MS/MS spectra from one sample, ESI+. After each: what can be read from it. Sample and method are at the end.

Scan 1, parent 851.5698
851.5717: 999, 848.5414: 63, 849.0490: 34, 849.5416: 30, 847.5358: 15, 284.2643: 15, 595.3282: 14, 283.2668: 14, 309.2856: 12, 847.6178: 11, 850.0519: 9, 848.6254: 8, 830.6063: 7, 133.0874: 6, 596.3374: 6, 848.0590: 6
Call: Tentative composition C42H84NaO15+. Another ion of the same compound would help confirm this. Eluted at 434 s.

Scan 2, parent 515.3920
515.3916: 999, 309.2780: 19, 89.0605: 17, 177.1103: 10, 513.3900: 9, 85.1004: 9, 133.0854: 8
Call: Tentative composition C27H56NaO7+. A better scan would help confirm this. Eluted at 437 s.

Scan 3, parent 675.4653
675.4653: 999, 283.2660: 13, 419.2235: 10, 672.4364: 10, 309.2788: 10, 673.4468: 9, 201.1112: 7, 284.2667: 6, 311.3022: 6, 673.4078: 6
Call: Tentative composition C34H68NaO11+. A better scan would help confirm this. Eluted at 439 s.

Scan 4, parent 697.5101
283.2635: 999 "C18H35O2+", 284.2658: 184, 697.5127: 116 "C36H73O12+ (precursor)", 133.0856: 82 "C6H13O3+", 309.2776: 47 "C20H37O2+", 221.1379: 35, 694.5089: 33, 693.5038: 31, 89.0603: 30
Call: [M+H]+ of C36H72O12; a weak lead is CCCCCCCCCCCCCCCC(=O)OCCOCCOCCOCCOCCOCCOCCOCCOCCOCCO or something close to it. Eluted at 439 s.
Ranked candidates for C36H72O12 [M+H]+: CCCCCCCCCCCCCCCC(=O)OCCOCCOCCOCCOCCOCCOCCOCCOCCOCCO, p=0.63; something else, p=0.37

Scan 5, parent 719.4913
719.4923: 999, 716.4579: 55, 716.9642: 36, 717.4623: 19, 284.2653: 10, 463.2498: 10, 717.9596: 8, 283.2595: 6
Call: Tentative composition C36H72NaO12+. Eluted at 440 s.

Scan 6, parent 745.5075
745.5077: 999 "C38H74NaO12+ (precursor)", 309.2777: 21 "C20H37O2+", 743.4890: 14, 483.3676: 14 "C28H51O6+", 463.2518: 12, 310.2859: 12, 215.1297: 6, 742.5574: 6, 742.4562: 6, 743.9714: 6, 89.0622: 5, 464.2523: 5, 133.0884: 5, 484.3786: 5
Call: Tentative composition C38H74NaO12+. Eluted at 447 s.
Ranked candidates for C38H74O12 [M+Na]+: CCCCCCCCC=CCCCCCCCC(=O)OCCOCCOCCOCCOCCOCCOCCOCCOCCOCCO (in silico), p=0.22; something else, p=0.78

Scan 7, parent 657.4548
657.4540: 999 "C34H66NaO10+ (precursor)", 309.2789: 21 "C20H37O2+", 311.2903: 15, 215.1274: 10 "C11H19O4+", 375.1973: 9 "C16H32NaO8+", 310.2814: 8, 655.4408: 8, 89.0606: 7, 177.1116: 6, 654.5038: 5
Call: [M+Na]+ of C34H66O10; a weak lead is CCCCCCCCC=CCCCCCCCC(=O)OCCOCCOCCOCCOCCOCCOCCOCCO or something close to it. Eluted at 447 s.
Ranked candidates for C34H66O10 [M+Na]+: CCCCCCCCC=CCCCCCCCC(=O)OCCOCCOCCOCCOCCOCCOCCOCCO, p=0.68; something else, p=0.32

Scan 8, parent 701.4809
701.4814: 999 "C36H70NaO11+ (precursor)", 309.2797: 18 "C20H37O2+", 419.2256: 11, 310.2816: 11, 699.4570: 10, 215.1281: 6 "C11H19O4+", 89.0604: 5 "C4H9O2+", 699.9291: 5, 311.2892: 5
Call: [M+Na]+ of C36H70O11; a weak lead is CCCCCCCCC=CCCCCCCCC(=O)OCCOCCOCCOCCOCCOCCOCCOCCOCCO or something close to it. Eluted at 447 s.
Ranked candidates for C36H70O11 [M+Na]+: CCCCCCCCC=CCCCCCCCC(=O)OCCOCCOCCOCCOCCOCCOCCOCCOCCO, p=0.53; something else, p=0.47

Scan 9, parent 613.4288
613.4284: 999 "C32H62NaO9+ (precursor)", 309.2776: 13 "C20H37O2+", 427.3530: 11, 311.2878: 9, 331.1711: 7 "C14H28NaO7+", 215.1303: 7, 310.2813: 6, 133.0860: 6, 89.0604: 6, 85.1003: 5 "C6H13+"
Call: Likely formula C32H62O9 ([M+Na]+, ion C32H62NaO9+). A better scan would help confirm this. Eluted at 448 s.
Ranked candidates for C32H62O9 [M+Na]+: CCCCCCCCC=CCCCCCCCC(=O)OCCOCCOCCOCCOCCOCCOCCO (in silico), p=0.13; something else, p=0.87

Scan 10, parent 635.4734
309.2786: 999 "C20H37O2+", 310.2831: 158, 632.4776: 125, 635.4743: 102 "C34H67O10+ (precursor)", 633.4492: 75, 311.2925: 68 "C20H39O2+", 133.0860: 67, 89.0606: 60, 177.1156: 47, 312.2986: 35, 215.1277: 34
Call: [M+H]+ of C34H66O10; a weak lead is CCCCCCCCC=CCCCCCCCC(=O)OCCOCCOCCOCCOCCOCCOCCOCCO or something close to it. Eluted at 448 s.
Ranked candidates for C34H66O10 [M+H]+: CCCCCCCCC=CCCCCCCCC(=O)OCCOCCOCCOCCOCCOCCOCCOCCO, p=0.53; something else, p=0.47

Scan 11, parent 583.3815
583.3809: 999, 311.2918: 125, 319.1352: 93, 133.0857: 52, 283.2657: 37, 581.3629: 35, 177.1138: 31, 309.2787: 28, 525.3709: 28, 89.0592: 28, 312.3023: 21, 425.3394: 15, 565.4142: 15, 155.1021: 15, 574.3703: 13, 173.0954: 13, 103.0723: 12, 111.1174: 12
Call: Tentative composition C30H56NaO9+. Eluted at 448 s.

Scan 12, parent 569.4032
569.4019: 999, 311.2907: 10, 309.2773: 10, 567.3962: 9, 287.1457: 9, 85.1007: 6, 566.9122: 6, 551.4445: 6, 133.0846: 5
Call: Tentative composition C30H58NaO8+. A better scan would help confirm this. Eluted at 449 s.

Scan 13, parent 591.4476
309.2796: 999 "C20H37O2+", 310.2810: 223, 588.4447: 102, 591.4465: 66 "C32H63O9+ (precursor)", 133.0861: 61, 311.2917: 55, 589.4453: 36, 589.3813: 35, 89.0601: 34
Call: Likely formula C32H62O9 ([M+H]+, ion C32H63O9+). Eluted at 449 s.
Ranked candidates for C32H62O9 [M+H]+: CCCCCCCCC=CCCCCCCCC(=O)OCCOCCOCCOCCOCCOCCOCCO (in silico), p=0.18; something else, p=0.82

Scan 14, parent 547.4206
309.2782: 999 "C20H37O2+", 310.2824: 258, 544.4321: 67, 133.0867: 62, 89.0601: 55, 544.3939: 39, 547.4135: 34 "C30H59O8+ (precursor)", 311.2917: 34, 545.3990: 32
Call: [M+H]+ of C30H58O8; a weak lead is CCCCCCCCC=CCCCCCCCC(=O)OCCOCCOCCOCCOCCOCCO or something close to it. Class: Fatty Acyls. Eluted at 452 s.
Ranked candidates for C30H58O8 [M+H]+: CCCCCCCCC=CCCCCCCCC(=O)OCCOCCOCCOCCOCCOCCO, p=0.54; something else, p=0.46

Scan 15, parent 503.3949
309.2793: 999 "C20H37O2+", 313.2746: 202 "C19H37O3+", 245.1379: 165 "C12H21O5+", 310.2807: 145, 227.1281: 143 "C12H19O4+", 483.3695: 133, 484.3696: 46, 189.1143: 39, 500.4007: 35, 311.2885: 34, 314.2740: 34
Call: Likely formula C28H54O7 ([M+H]+, ion C28H55O7+). Class: Fatty Acyls. Eluted at 454 s.

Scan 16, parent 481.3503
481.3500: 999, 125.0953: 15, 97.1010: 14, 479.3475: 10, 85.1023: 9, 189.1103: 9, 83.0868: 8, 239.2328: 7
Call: Tentative composition C26H50NaO6+. Another ion of the same compound would help confirm this. Eluted at 455 s.

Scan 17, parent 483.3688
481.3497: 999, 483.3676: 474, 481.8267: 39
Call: Tentative composition C28H51O6+. A better scan would help confirm this. Eluted at 456 s.

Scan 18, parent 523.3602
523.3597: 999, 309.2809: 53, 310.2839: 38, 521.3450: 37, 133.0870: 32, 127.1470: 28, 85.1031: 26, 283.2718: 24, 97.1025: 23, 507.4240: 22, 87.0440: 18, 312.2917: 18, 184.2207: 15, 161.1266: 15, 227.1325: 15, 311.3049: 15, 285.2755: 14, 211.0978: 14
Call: Tentative composition C28H52NaO7+. A better scan would help confirm this. Eluted at 457 s.

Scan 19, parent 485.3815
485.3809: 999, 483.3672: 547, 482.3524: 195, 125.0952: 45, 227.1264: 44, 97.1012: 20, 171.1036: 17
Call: Tentative composition C26H54NaO6+. A better scan would help confirm this. Eluted at 458 s.

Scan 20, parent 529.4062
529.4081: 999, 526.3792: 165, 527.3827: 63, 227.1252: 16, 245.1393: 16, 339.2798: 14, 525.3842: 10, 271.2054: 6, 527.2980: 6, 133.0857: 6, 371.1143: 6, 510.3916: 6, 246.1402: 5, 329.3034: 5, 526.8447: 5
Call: Tentative composition C28H58NaO7+. Another ion of the same compound would help confirm this. Eluted at 458 s.

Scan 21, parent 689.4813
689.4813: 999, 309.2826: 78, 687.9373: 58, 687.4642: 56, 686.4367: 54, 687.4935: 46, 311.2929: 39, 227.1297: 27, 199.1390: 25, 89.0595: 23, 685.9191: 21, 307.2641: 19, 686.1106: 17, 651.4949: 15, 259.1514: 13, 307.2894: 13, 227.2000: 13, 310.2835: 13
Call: Low-mass fragments fit 89.0595 C4H9O2+. Eluted at 460 s.

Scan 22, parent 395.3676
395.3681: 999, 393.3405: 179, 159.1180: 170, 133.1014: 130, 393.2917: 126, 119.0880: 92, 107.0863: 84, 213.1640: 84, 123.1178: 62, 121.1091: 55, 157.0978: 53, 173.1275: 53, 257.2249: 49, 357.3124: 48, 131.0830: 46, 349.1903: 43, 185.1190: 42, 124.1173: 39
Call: Tentative composition C29H47+. A better scan would help confirm this. Eluted at 463 s.

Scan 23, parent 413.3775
413.3783: 999 "C29H49O+ (precursor)", 395.3672: 564 "C29H47+ (H2O lost)", 396.3702: 141, 411.3457: 112, 159.1161: 105 "C12H15+", 165.1637: 47 "C12H21+", 201.1595: 46, 147.1175: 43 "C11H15+", 105.0683: 41, 299.2708: 37, 393.3495: 37, 411.2970: 34, 213.1656: 33, 165.1279: 33 "C11H17O+", 325.2824: 32, 161.1294: 31, 255.2121: 30, 119.0857: 29 "C9H11+"
Call: Likely formula C29H48O ([M+H]+, ion C29H49O+). Eluted at 464 s.

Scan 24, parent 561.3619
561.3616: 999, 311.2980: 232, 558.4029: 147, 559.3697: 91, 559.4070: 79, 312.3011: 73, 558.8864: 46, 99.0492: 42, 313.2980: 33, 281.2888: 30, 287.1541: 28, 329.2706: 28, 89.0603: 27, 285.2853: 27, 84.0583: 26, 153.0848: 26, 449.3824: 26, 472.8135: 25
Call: Low-mass fragments fit 89.0603 C4H9O2+. Eluted at 464 s.

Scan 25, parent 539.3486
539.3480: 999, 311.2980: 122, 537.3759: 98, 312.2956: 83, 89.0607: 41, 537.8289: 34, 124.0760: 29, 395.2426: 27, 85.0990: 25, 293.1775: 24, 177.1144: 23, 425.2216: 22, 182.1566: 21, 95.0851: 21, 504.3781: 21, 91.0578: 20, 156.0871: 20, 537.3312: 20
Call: Low-mass fragments fit 124.0760 C7H10NO+, 95.0851 C7H11+. Eluted at 464 s.
